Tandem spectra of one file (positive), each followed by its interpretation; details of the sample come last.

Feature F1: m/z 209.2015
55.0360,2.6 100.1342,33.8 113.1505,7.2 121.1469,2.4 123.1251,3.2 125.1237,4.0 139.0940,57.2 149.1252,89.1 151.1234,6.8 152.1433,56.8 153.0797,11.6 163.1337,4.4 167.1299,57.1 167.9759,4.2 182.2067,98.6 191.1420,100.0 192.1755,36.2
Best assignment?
Ion formula C13H25N2+; adduct and structure open. A better scan would help confirm this. tR 1434 s.

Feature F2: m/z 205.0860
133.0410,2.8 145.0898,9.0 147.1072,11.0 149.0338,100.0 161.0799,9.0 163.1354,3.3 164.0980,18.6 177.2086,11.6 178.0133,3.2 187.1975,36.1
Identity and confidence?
Best ion formula, uncertain: C12H13O3+. A better scan would help confirm this. Some main peaks are unassigned, so the spectrum may be mixed. tR 1424 s.

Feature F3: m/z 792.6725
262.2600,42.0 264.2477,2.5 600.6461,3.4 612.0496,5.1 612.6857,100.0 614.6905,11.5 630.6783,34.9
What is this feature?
Best ion formula, uncertain: C48H90NO7+. A better scan would help confirm this. Some main peaks are unassigned, so the spectrum may be mixed. tR 1414 s.

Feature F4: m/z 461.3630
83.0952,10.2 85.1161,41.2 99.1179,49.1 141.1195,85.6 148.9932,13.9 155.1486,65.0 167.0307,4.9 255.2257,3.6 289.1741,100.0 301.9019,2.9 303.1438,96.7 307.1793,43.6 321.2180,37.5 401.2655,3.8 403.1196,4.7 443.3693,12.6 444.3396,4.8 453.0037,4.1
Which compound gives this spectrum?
Best ion formula, uncertain: C29H49O4+. A better scan would help confirm this. Some main peaks are unassigned, so the spectrum may be mixed. tR 1441 s.

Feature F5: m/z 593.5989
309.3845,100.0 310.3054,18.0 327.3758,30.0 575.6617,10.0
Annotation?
Best ion formula, uncertain: C38H77N2O2+. A better scan would help confirm this. Some main peaks are unassigned, so the spectrum may be mixed. tR 1430 s.

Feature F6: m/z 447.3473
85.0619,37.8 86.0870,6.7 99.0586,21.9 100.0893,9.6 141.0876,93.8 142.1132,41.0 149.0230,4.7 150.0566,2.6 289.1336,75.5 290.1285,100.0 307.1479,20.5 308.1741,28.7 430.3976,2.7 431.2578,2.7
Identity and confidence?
Best ion formula, uncertain: C28H47O4+. Some main peaks are unassigned, so the spectrum may be mixed. tR 1424 s.

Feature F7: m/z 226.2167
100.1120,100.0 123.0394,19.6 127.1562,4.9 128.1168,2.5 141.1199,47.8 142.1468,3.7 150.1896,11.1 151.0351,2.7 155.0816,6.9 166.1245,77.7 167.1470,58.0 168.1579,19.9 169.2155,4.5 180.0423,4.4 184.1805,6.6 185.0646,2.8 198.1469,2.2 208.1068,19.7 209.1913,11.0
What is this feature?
C14H28NO+; most likely C14H27NO as [M+H]+. No structure assigned. tR 1437 s.

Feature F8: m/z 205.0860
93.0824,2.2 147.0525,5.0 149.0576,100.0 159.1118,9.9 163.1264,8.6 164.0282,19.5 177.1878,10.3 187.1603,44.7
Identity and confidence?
Ion formula C12H13O3+; adduct and structure open. A better scan would help confirm this. Some main peaks are unassigned, so the spectrum may be mixed. tR 1436 s.

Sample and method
Source: Homo sapiens
Mass spectrometer: LTQ Velos ETD
This injection: clinical group: reference population, no known metabolic disease; method: LC-MS/MS lipidomics, positive mode; material: cerebrospinal fluid
Project: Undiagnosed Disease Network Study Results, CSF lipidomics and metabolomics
Tags: metabolomics, lipidomics, rare disease, cerebrospinal fluid, undiagnosed diseases
